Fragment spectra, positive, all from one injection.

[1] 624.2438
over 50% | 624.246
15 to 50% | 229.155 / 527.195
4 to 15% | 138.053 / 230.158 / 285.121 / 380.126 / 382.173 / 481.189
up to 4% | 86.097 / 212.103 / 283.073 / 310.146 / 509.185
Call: Ion C29H39N5NaO7S+, likely [M+Na]+ of C29H39N5O7S; structure open. This scan alone may not settle the call. Confidence 0.91. Retention 189 s.
Chance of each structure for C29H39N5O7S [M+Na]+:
  CSCCC(NC(=O)C1CCC(=O)N1)C(=O)N1CCCC1C(=O)NC(Cc1ccccc1)C(=O)N1CCCC1C(=O)O (in silico) 17%
  not listed 83%
Peaks:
  86.097: C5H12N+
  138.053: C5H9NNaO2+
  212.103: C9H14N3O3+
  229.155: C11H21N2O3+
  624.246: precursor

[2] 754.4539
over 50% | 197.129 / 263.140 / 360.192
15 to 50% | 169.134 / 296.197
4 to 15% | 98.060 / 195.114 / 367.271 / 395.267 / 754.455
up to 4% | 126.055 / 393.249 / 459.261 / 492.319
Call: Ion C39H60N7O8+, likely [M+H]+ of C39H59N7O8; structure open. Confidence 0.88. Retention 188 s.
Chance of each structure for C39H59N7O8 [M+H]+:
  CC(C)C(N)C(=O)N1CCCC1C(=O)NC(C(=O)NC(C(=O)N1CCCC1C(=O)N1CCCC1C(=O)NC(Cc1ccccc1)C(=O)O)C(C)C)C(C)C (in silico) 12%
  not listed 88%
Peaks:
  98.060: C5H8NO+
  169.134: C9H17N2O+
  195.114: C10H15N2O2+
  197.129: C10H17N2O2+
  263.140: C14H19N2O3+
  296.197: C15H26N3O3+
  754.455: precursor

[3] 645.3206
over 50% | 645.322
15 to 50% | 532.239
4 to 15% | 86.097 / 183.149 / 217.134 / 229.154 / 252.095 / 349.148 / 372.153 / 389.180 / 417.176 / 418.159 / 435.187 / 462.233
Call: Ion C29H46N6NaO9+, likely [M+Na]+ of C29H46N6O9; structure open. Confidence 0.76. Retention 193 s.
Peaks:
  86.097: C5H12N+
  183.149: C10H19N2O+
  217.134: C13H17N2O+
  229.154: C11H21N2O3+
  645.322: precursor

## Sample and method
Species: Bacillus subtilis
Instrument: Q Exactive
Study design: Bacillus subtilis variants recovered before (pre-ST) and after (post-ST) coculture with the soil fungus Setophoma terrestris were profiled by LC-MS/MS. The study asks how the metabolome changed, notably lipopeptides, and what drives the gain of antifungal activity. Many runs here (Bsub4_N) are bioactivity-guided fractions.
Title: Bacillus-Fungus interaction IV
